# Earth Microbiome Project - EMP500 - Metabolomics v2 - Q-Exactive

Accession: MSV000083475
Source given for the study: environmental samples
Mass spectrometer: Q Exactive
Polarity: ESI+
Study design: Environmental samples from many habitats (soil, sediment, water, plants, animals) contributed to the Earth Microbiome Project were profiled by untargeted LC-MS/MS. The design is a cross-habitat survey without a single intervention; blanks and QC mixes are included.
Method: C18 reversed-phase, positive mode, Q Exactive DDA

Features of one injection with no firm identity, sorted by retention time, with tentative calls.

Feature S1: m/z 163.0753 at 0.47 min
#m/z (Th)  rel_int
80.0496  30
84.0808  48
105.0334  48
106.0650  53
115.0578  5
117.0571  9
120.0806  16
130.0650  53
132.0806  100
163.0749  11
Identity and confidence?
Fragments with one fitting formula: 106.0650 C7H8N+, 84.0808 C5H10N+. Commonly read as 84.0808 (lysine or pipecolate immonium), though other structures fit.

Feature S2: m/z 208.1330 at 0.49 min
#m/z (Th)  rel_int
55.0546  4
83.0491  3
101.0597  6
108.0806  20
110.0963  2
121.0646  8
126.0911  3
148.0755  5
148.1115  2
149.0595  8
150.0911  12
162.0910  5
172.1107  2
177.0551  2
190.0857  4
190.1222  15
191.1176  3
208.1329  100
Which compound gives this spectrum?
The ion is C12H18NO2+. A better scan would help confirm this.
Fragment ions: 55.0546: C4H7+ (loss of C8H11NO2); 83.0491: C5H7O+ (loss of C7H11NO); 101.0597: C5H9O2+ (loss of C7H9N); 108.0806: C7H10N+ (loss of C5H8O2); 110.0963: C7H12N+ (loss of C5H6O2); 121.0646: C8H9O+ (loss of C4H9NO); 126.0911: C7H12NO+ (loss of C5H6O); 148.0755: C9H10NO+ (loss of C3H8O); 148.1115: C10H14N+ (loss of C2H4O2); 149.0595: C9H9O2+ (loss of C3H9N); 150.0911: C9H12NO+ (loss of C3H6O); 162.0910: C10H12NO+ (loss of C2H6O); 190.1222: C12H16NO+ (loss of H2O); 208.1329: C12H18NO2+ (precursor)

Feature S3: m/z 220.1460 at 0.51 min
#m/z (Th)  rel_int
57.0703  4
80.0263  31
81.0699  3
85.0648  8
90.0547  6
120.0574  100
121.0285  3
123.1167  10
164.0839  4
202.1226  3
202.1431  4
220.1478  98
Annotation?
Fragments with one fitting formula: 123.1167 C9H15+, 85.0648 C5H9O+.

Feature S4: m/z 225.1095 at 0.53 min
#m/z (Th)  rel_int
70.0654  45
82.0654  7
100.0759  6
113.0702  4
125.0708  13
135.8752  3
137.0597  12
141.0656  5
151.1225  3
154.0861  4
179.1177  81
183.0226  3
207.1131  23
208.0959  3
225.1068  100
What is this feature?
Fragments with one fitting formula: 100.0759 C5H10NO+, 82.0654 C5H8N+, 70.0654 C4H8N+. Commonly read as 70.0654 (proline immonium), though other structures fit.

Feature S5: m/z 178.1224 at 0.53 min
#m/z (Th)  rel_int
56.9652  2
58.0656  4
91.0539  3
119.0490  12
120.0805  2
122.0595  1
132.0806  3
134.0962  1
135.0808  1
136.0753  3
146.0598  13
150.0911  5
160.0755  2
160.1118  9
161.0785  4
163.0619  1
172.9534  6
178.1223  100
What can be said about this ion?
The ion is C11H16NO+.
Fragment ions: 58.0656: C3H8N+ (loss of C8H8O); 91.0539: C7H7+ (loss of C4H9NO); 119.0490: C8H7O+ (loss of C3H9N); 120.0805: C8H10N+ (loss of C3H6O); 122.0595: C7H8NO+ (loss of C4H8); 132.0806: C9H10N+ (loss of C2H6O); 134.0962: C9H12N+ (loss of C2H4O); 135.0808: C9H11O+ (loss of C2H5N); 136.0753: C8H10NO+ (loss of C3H6); 150.0911: C9H12NO+ (loss of C2H4); 160.1118: C11H14N+ (loss of H2O); 178.1223: C11H16NO+ (precursor)

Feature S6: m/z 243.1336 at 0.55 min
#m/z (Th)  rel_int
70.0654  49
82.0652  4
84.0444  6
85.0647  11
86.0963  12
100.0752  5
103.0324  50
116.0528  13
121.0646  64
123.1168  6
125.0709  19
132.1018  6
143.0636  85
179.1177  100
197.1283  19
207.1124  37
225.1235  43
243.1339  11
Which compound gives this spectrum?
Likely formula C11H18N2O4 ([M+H]+, ion C11H19N2O4+).
Fragment ions: 70.0654: C4H8N+ (loss of C7H11NO4); 82.0652: C5H8N+ (loss of C6H11NO4); 84.0444: C4H6NO+ (loss of C7H13NO3); 85.0647: C5H9O+ (loss of C6H10N2O3); 86.0963: C5H12N+ (loss of C6H7NO4); 100.0752: C5H10NO+ (loss of C6H9NO3); 121.0646: C8H9O+ (loss of C3H10N2O3); 123.1168: C9H15+ (loss of C2H4N2O4); 125.0709: C6H9N2O+ (loss of C5H10O3); 132.1018: C6H14NO2+ (loss of C5H5NO2); 179.1177: C10H15N2O+ (loss of CH2O2 + H2O); 197.1283: C10H17N2O2+ (loss of CH2O2); 207.1124: C11H15N2O2+ (loss of 2 H2O); 225.1235: C11H17N2O3+ (loss of H2O); 243.1339: C11H19N2O4+ (precursor)

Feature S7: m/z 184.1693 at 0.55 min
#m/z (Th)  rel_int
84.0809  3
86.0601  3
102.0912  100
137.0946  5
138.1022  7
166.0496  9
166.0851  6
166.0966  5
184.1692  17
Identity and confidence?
The ion is C11H22NO+. A better scan would help confirm this.
Fragment ions: 102.0912: C5H12NO+ (loss of C6H10); 184.1692: C11H22NO+ (precursor)
Structure candidates for C11H23NO2 [M+H-H2O]+, most likely first: 4-Hydroxy-1-(2-hydroxyethyl)-2,2,6,6-tetramethylpiperidine, CC1(C)CC(O)CC(C)(C)N1CCO, p=12%; none of these, p=88%

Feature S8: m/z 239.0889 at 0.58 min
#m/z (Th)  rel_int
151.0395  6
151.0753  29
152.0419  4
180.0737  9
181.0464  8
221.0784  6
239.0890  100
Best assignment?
Best ion formula, uncertain: C10H16NaO5+.
Fragment ions: 151.0395: C8H7O3+ (loss of C2H9NaO2); 151.0753: C9H11O2+ (loss of CH5NaO3); 181.0464: C7H10NaO4+ (loss of C3H6O); 221.0784: C10H14NaO4+ (loss of H2O); 239.0890: C10H16NaO5+ (precursor)
Structure candidates for C10H16O5 [M+Na]+, most likely first: COC(=O)CCC1OC(C)(C)OCC1=O, p=14%; dimethyl 2-hydroxy-2-(2-methylbut-2-enyl)propanedioate, CC=C(C)CC(O)(C(=O)OC)C(=O)OC, p=4%; dimethyl 2-hydroxy-2-(3-methylbut-2-enyl)propanedioate, COC(=O)C(O)(CC=C(C)C)C(=O)OC, p=4%; none of these, p=78%

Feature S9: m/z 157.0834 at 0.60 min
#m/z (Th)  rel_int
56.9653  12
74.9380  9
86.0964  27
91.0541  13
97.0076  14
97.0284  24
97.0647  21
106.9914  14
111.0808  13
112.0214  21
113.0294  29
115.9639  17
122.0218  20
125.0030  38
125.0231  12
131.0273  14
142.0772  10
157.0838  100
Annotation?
Fragments with one fitting formula: 97.0284 C5H5O2+.

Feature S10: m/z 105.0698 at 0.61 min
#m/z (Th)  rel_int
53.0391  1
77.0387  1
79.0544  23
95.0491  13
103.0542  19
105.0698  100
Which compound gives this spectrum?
The ion is C8H9+.

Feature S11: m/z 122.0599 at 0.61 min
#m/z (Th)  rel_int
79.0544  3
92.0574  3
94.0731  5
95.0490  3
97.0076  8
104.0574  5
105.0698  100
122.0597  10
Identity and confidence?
The ion is C7H8NO+. May be an in-source fragment. Much of the strong signal is not assigned to this ion.

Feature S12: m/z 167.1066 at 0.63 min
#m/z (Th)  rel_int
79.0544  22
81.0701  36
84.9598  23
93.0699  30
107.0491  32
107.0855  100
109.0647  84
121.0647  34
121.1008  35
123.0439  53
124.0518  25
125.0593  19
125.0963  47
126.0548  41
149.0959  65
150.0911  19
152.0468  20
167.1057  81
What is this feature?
Precursor loses H2O to 149.0959, C2H2O to 125.0963, C2H6O to 121.0647, C2H4O2 to 107.0855. Fragments with one fitting formula: 149.0959 C10H13O+, 125.0963 C8H13O+, 125.0593 C7H9O2+, 123.0439 C7H7O2+, 121.0647 C8H9O+, 109.0647 C7H9O+, 107.0855 C8H11+, 107.0491 C7H7O+, 93.0699 C7H9+, 81.0701 C6H9+, 79.0544 C6H7+.

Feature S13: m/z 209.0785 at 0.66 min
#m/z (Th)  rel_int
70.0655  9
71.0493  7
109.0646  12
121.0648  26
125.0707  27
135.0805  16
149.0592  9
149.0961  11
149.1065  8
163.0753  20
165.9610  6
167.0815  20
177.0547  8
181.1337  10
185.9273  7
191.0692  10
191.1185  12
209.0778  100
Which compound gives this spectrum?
Precursor loses H2O to 191.0692. Fragments with one fitting formula: 167.0815 C8H11N2O2+, 109.0646 C7H9O+, 71.0493 C4H7O+, 70.0655 C4H8N+. Commonly read as 70.0655 (proline immonium), though other structures fit.

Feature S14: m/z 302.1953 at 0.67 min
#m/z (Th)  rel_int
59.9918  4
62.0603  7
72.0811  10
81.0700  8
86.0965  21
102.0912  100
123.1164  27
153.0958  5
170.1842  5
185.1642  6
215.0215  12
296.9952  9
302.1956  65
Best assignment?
[M+H]+ of C15H27NO5; best candidate, uncertain: CC1(C)CC(OC(=O)CCC(=O)O)CC(C)(C)N1CCO.
Fragment ions: 62.0603: C2H8NO+; 72.0811: C4H10N+; 81.0700: C6H9+; 86.0965: C5H12N+; 102.0912: C5H12NO+; 123.1164: C9H15+ (loss of C6H13NO5); 302.1956: C15H28NO5+ (precursor)
Structure candidates for C15H27NO5 [M+H]+, most likely first: CC1(C)CC(OC(=O)CCC(=O)O)CC(C)(C)N1CCO, p=60%; CC1(C)CC(O)CC(C)(C)N1CCOC(=O)CCC(=O)O, p=5%; CCON1C(C)(C)CC(OC(=O)CCC(=O)O)CC1(C)C, p=4%; CC(O)N1C(C)(C)CC(OC(=O)CCC(=O)O)CC1(C)C, p=3%; none of these, p=28%

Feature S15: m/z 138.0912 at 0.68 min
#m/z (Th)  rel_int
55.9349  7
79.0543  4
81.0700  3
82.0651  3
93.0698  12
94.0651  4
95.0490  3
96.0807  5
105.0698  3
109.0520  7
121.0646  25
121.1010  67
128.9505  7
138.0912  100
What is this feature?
The ion is C8H12NO+.

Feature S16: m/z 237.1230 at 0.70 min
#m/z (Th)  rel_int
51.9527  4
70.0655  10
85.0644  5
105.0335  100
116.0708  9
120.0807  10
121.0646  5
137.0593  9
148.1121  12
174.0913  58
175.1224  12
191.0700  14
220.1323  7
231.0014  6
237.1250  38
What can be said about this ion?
[M+H]+ of C12H16N2O3; best candidate, uncertain: n5-benzoylornithine, NC(CCCNC(=O)c1ccccc1)C(=O)O. Likely class: Carboxylic acids and derivatives.
Fragment ions: 70.0655: C4H8N+ (loss of C8H9NO3); 85.0644: C5H9O+ (loss of C7H8N2O2); 105.0335: C7H5O+ (loss of C5H12N2O2); 116.0708: C5H10NO2+ (loss of C7H7NO); 120.0807: C8H10N+ (loss of C4H7NO3); 121.0646: C8H9O+ (loss of C4H8N2O2); 137.0593: C8H9O2+ (loss of C4H8N2O); 148.1121: C10H14N+ (loss of C2H3NO3); 174.0913: C11H12NO+ (loss of CH5NO2); 175.1224: C11H15N2+ (loss of CH2O3); 191.0700: C11H11O3+ (loss of CH6N2); 237.1250: C12H17N2O3+ (precursor)
Structure candidates for C12H16N2O3 [M+H]+, most likely first: n5-benzoylornithine, NC(CCCNC(=O)c1ccccc1)C(=O)O, p=63%; 5-amino-2-benzamidopentanoic acid, NCCCC(NC(=O)c1ccccc1)C(=O)O, p=7%; none of these, p=30%

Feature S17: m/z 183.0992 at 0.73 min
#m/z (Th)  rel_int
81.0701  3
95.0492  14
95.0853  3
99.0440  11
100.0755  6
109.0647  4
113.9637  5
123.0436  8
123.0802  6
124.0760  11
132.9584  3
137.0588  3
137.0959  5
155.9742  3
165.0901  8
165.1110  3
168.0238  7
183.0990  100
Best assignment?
Best ion formula, uncertain: C6H11N6O+.

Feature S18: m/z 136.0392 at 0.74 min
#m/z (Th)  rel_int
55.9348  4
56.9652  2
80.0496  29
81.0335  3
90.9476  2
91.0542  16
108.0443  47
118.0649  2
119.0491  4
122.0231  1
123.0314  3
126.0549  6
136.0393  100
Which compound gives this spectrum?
[M+H-H2O]+ of C7H7NO3, probably 5-Aminosalicylic acid, Nc1ccc(O)c(C(=O)O)c1. Likely class: Benzene and substituted derivatives.
Fragment ions: 80.0496: C5H6N+ (loss of C2O2); 81.0335: C5H5O+ (loss of C2HNO); 108.0443: C6H6NO+ (loss of CO); 136.0393: C7H6NO2+ (precursor)
Structure candidates for C7H7NO3 [M+H-H2O]+, most likely first: 5-Aminosalicylic acid, Nc1ccc(O)c(C(=O)O)c1, p=89%; none of these, p=11%

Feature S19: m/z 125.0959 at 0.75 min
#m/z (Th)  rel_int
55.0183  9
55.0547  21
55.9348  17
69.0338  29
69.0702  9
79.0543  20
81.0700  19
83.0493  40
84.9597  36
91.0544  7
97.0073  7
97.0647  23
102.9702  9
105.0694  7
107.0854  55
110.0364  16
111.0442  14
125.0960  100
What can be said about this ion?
Likely formula C8H12O ([M+H]+, ion C8H13O+).
Fragment ions: 55.0183: C3H3O+ (loss of C5H10); 55.0547: C4H7+ (loss of C4H6O); 69.0338: C4H5O+ (loss of C4H8); 69.0702: C5H9+ (loss of C3H4O); 79.0543: C6H7+ (loss of C2H6O); 81.0700: C6H9+ (loss of C2H4O); 83.0493: C5H7O+ (loss of C3H6); 91.0544: C7H7+ (loss of CH6O); 97.0647: C6H9O+ (loss of C2H4); 107.0854: C8H11+ (loss of H2O); 125.0960: C8H13O+ (precursor)

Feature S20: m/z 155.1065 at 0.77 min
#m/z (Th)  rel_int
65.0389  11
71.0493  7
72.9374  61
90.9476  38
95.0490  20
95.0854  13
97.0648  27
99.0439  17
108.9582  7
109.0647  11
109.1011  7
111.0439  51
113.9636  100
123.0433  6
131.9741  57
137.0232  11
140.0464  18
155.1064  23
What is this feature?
Likely formula C9H14O2 ([M+H]+, ion C9H15O2+). Much of the strong signal is not assigned to this ion.

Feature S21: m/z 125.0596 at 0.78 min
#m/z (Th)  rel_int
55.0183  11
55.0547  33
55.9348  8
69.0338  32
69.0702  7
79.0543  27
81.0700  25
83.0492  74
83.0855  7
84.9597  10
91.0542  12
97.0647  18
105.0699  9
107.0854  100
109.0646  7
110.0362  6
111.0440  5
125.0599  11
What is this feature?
Likely formula C7H8O2 ([M+H]+, ion C7H9O2+).
Fragment ions: 55.0183: C3H3O+ (loss of C4H6O); 55.0547: C4H7+ (loss of C3H2O2); 69.0338: C4H5O+ (loss of C3H4O); 69.0702: C5H9+ (loss of C2O2); 79.0543: C6H7+ (loss of CH2O2); 81.0700: C6H9+ (loss of CO2); 83.0492: C5H7O+ (loss of C2H2O); 97.0647: C6H9O+ (loss of CO); 111.0440: C6H7O2+ (loss of CH2); 125.0599: C7H9O2+ (precursor)

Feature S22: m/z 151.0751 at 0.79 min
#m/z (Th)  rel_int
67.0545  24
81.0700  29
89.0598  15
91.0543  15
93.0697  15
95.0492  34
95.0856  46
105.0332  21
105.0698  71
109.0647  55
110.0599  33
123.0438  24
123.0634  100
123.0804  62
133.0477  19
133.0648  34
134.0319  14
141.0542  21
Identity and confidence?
Likely formula C9H10O2 ([M+H]+, ion C9H11O2+).
Fragment ions: 67.0545: C5H7+ (loss of C4H4O2); 81.0700: C6H9+ (loss of C3H2O2); 91.0543: C7H7+ (loss of C2H4O2); 93.0697: C7H9+ (loss of C2H2O2); 95.0492: C6H7O+ (loss of C3H4O); 95.0856: C7H11+ (loss of C2O2); 105.0332: C7H5O+ (loss of C2H6O); 105.0698: C8H9+ (loss of CH2O2); 109.0647: C7H9O+ (loss of C2H2O); 123.0438: C7H7O2+ (loss of C2H4); 123.0804: C8H11O+ (loss of CO); 133.0648: C9H9O+ (loss of H2O)

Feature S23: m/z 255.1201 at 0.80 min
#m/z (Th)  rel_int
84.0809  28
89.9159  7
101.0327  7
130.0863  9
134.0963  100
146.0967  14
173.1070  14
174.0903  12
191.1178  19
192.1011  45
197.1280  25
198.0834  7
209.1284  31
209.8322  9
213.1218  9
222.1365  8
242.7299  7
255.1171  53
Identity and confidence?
Fragments with one fitting formula: 173.1070 C11H13N2+, 146.0967 C10H12N+, 134.0963 C9H12N+, 130.0863 C6H12NO2+, 84.0809 C5H10N+. Commonly read as 84.0809 (lysine or pipecolate immonium), though other structures fit.

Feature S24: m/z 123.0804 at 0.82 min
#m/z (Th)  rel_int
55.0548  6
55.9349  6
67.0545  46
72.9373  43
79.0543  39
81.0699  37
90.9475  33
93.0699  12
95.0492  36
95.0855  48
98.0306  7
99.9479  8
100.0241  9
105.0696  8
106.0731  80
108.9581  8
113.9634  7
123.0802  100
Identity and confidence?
The ion is C8H11O+.
Fragment ions: 55.0548: C4H7+ (loss of C4H4O); 67.0545: C5H7+ (loss of C3H4O); 79.0543: C6H7+ (loss of C2H4O); 81.0699: C6H9+ (loss of C2H2O); 93.0699: C7H9+ (loss of CH2O); 95.0492: C6H7O+ (loss of C2H4); 95.0855: C7H11+ (loss of CO); 105.0696: C8H9+ (loss of H2O); 123.0802: C8H11O+ (precursor)

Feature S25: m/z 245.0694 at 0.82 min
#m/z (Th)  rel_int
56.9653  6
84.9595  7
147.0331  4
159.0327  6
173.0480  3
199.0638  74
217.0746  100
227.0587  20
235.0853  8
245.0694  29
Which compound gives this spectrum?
Reads as metal adduct ion.
